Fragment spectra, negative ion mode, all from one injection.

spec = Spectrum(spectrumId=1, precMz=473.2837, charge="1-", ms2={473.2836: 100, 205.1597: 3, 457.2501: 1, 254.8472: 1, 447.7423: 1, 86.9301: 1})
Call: Ion formula probably C28H42O4P-. This scan alone may not settle the call. Elutes at 190 s.

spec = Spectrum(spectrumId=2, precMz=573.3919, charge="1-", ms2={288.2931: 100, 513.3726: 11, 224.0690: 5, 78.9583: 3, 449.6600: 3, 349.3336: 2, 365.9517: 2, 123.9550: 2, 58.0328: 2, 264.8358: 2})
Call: Losses from the precursor: C2H4O2 to 513.3726. Ranked ion formulas (unconfirmed): C25H57N4O8S- 0.16. Elutes at 192 s.

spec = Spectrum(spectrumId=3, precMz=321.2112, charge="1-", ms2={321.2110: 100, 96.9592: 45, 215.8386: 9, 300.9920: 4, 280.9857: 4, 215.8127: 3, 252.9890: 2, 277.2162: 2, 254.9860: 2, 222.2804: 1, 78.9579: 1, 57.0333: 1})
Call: C16H33O4S-; most likely C16H34O4S as [M-H]-. No structure assigned. Elutes at 188 s.

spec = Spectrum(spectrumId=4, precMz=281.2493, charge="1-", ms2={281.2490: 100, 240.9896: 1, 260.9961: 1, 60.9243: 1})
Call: The ion is C18H33O2-. This scan alone may not settle the call. Elutes at 190 s.

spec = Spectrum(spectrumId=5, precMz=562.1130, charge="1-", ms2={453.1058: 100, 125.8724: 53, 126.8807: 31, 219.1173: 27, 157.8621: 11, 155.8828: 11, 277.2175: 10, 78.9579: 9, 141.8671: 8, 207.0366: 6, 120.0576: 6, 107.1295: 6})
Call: Reads as inorganic or metal-containing ion. (p = 0.80). Elutes at 193 s.

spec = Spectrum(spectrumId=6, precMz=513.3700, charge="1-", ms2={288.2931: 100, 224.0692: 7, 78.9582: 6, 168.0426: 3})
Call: Ranked ion formulas (unconfirmed): C23H53N4O6S- 0.59. Elutes at 193 s.

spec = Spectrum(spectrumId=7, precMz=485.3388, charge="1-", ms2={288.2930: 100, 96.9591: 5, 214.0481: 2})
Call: Ranked ion formulas (unconfirmed): C29H45N2O4- 0.35. Elutes at 195 s.

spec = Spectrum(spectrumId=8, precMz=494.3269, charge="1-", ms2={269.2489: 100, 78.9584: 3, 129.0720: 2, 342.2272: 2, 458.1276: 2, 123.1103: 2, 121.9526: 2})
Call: C24H49NO7P-; most likely C24H50NO7P as [M-H]-. No structure assigned. (p = 0.89). Elutes at 197 s.
Fragment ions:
  269.2489: C17H33O2-

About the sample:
Source: Danio rerio
Mass spectrometer: Thermo Q Exactive HF-X Orbitrap
Sample: time: 4 weeks; method: reversed phase C18, positive/negative switching, lipidomics; genotype: wild type; material: muscle; chromatography: Reversed phase; ACQUITY UPLC BEH C18 (100 x 2.1mm,1.7um)
Study: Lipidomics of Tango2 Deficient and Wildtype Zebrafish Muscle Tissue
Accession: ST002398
